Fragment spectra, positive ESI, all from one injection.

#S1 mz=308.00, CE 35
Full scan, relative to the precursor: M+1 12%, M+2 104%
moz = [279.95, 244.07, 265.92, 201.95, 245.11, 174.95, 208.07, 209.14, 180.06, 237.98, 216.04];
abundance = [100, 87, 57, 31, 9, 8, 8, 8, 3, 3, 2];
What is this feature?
Likely inorganic or metal-containing ion. This scan alone may not settle the call. Confidence 0.78. Eluted at 56.8 min.

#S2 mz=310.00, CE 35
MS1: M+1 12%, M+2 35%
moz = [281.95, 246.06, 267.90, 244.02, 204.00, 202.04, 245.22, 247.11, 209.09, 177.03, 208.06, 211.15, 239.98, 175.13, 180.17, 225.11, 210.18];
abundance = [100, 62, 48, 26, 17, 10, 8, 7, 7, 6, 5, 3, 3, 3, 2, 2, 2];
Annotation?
Likely inorganic or metal-containing ion. This scan alone may not settle the call. Confidence 0.78. Eluted at 56.8 min.

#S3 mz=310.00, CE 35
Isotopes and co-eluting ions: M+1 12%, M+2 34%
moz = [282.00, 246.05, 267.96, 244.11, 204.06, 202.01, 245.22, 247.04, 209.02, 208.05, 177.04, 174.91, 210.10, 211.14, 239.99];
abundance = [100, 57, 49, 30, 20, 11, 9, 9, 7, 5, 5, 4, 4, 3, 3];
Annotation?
Likely inorganic or metal-containing ion. This scan alone may not settle the call. Confidence 0.78. Eluted at 56.7 min.

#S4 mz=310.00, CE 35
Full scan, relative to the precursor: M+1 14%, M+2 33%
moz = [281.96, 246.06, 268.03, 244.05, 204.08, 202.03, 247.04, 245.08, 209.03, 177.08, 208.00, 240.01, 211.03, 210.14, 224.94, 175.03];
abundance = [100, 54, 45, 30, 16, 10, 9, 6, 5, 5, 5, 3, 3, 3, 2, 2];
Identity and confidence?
Likely inorganic or metal-containing ion. This scan alone may not settle the call. Confidence 0.78. Eluted at 56.7 min.

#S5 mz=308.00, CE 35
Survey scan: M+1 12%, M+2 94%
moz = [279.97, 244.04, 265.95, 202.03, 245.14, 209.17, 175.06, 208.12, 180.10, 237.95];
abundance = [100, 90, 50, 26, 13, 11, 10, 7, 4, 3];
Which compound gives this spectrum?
Likely inorganic or metal-containing ion. This scan alone may not settle the call. Confidence 0.78. Eluted at 56.7 min.

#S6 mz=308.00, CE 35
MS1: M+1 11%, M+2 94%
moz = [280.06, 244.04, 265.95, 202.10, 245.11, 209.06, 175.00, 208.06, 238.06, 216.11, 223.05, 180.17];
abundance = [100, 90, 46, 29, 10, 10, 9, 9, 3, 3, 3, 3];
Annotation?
Likely inorganic or metal-containing ion. This scan alone may not settle the call. Confidence 0.78. Eluted at 56.8 min.

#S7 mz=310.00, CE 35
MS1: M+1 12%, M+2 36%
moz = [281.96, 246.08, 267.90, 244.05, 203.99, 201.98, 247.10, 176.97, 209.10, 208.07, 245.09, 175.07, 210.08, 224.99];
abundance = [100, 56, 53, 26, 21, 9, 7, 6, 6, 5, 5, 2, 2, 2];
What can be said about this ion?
Likely inorganic or metal-containing ion. This scan alone may not settle the call. Confidence 0.78. Eluted at 56.6 min.

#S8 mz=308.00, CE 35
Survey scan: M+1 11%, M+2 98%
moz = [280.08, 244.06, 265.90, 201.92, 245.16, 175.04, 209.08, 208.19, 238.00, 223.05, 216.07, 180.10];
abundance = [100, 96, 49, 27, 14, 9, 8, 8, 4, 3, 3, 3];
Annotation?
Likely inorganic or metal-containing ion. This scan alone may not settle the call. Confidence 0.78. Eluted at 56.7 min.

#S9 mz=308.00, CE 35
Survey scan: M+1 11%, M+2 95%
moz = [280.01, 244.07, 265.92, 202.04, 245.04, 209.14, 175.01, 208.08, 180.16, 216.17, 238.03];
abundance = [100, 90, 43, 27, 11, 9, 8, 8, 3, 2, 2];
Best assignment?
Likely inorganic or metal-containing ion. This scan alone may not settle the call. Confidence 0.78. Eluted at 56.7 min.

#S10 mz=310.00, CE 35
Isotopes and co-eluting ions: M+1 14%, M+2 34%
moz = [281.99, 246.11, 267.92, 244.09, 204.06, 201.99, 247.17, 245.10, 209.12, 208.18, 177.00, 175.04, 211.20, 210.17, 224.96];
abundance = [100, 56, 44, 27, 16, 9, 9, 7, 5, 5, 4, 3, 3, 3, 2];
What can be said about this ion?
Likely inorganic or metal-containing ion. This scan alone may not settle the call. Confidence 0.78. Eluted at 56.7 min.

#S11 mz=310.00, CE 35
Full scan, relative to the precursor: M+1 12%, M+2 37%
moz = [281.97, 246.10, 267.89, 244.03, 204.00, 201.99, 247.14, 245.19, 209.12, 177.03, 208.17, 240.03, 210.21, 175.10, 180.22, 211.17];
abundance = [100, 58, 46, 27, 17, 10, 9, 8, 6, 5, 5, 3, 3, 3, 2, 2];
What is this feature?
Likely inorganic or metal-containing ion. This scan alone may not settle the call. Confidence 0.78. Eluted at 56.7 min.

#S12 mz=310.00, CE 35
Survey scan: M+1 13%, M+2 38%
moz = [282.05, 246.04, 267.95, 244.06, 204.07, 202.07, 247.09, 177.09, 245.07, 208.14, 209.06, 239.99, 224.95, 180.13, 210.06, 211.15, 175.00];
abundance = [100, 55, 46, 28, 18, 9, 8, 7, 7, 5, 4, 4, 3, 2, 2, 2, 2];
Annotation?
Likely inorganic or metal-containing ion. This scan alone may not settle the call. Confidence 0.78. Eluted at 56.8 min.

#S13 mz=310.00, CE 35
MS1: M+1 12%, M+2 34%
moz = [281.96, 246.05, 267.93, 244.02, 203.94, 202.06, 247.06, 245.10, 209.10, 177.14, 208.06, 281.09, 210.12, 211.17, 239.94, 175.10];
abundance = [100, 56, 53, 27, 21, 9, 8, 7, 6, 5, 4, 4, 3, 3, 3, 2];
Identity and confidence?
Likely inorganic or metal-containing ion. This scan alone may not settle the call. Confidence 0.78. Eluted at 56.8 min.

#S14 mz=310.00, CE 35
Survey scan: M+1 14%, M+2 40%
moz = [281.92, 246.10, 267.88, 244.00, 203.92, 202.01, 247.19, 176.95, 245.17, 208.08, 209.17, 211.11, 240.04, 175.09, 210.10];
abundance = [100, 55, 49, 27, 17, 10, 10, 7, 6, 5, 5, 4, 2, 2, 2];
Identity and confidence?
Likely inorganic or metal-containing ion. This scan alone may not settle the call. Confidence 0.78. Eluted at 56.6 min.

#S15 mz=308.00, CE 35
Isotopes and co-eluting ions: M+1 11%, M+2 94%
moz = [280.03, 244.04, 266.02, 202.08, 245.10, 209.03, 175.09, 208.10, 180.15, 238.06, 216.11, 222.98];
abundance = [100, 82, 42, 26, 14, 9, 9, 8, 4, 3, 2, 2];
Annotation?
Likely inorganic or metal-containing ion. This scan alone may not settle the call. Confidence 0.78. Eluted at 56.6 min.

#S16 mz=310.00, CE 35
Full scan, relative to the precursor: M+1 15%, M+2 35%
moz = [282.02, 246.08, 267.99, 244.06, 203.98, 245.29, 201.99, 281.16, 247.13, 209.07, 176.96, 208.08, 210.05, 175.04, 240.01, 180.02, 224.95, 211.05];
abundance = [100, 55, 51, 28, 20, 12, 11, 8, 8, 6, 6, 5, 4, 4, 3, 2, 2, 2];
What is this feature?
Likely inorganic or metal-containing ion. This scan alone may not settle the call. Confidence 0.78. Eluted at 56.8 min.

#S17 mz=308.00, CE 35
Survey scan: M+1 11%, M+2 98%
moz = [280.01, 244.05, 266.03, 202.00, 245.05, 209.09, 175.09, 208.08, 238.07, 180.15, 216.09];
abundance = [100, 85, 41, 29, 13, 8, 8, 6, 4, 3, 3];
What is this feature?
Likely inorganic or metal-containing ion. This scan alone may not settle the call. Confidence 0.78. Eluted at 56.8 min.

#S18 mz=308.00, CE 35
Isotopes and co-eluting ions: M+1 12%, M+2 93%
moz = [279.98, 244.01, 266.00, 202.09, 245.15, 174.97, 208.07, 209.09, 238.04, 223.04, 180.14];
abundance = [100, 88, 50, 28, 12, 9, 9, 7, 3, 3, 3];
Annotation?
Likely inorganic or metal-containing ion. This scan alone may not settle the call. Confidence 0.78. Eluted at 56.7 min.

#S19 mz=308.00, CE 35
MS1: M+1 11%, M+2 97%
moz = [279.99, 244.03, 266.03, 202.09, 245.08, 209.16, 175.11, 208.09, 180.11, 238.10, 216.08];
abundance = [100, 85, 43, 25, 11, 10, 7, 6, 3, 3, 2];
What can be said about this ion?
Likely inorganic or metal-containing ion. This scan alone may not settle the call. Confidence 0.78. Eluted at 56.8 min.

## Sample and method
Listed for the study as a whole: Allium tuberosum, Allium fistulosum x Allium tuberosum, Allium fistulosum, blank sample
Mass spectrometer: LTQ-FT (Thermo Fisher Scientific)
This injection: organism: Allium fistulosum; cultivar: Nissatonegi; tissue: leaf
Study: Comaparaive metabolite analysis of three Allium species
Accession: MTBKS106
